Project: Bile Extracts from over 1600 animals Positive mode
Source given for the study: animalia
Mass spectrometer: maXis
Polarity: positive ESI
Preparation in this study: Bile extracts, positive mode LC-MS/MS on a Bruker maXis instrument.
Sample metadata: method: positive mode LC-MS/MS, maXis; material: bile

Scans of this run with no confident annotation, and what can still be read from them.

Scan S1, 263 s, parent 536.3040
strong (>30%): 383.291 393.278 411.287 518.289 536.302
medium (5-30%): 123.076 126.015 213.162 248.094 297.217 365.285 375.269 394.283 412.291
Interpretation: Tentative composition C29H46NO6S+. This scan alone may not settle the call.
Assigned peaks: 213.162: C16H21+; 248.094: C10H18NO4S+; 383.291: C26H39O2+ (C3H7NO4S lost); 411.287: C27H39O3+ (C2H7NO3S lost); 518.289: C29H44NO5S+ (H2O lost); 536.302: precursor

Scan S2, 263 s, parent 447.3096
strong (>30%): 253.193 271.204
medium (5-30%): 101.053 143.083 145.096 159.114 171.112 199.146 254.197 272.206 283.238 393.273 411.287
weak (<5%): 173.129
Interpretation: Tentative composition C27H43O5+. This scan alone may not settle the call.
Assigned peaks: 199.146: C15H19+; 253.193: C19H25+ (C8H18O5 lost); 271.204: C19H27O+ (C8H16O4 lost); 411.287: C27H39O3+ (2 H2O lost)

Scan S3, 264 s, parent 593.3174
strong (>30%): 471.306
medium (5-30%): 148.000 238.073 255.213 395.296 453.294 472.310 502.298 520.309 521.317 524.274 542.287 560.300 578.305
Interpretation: Ranked ion formulas (unconfirmed): C29H45N4O9+ (96% of fragment height).
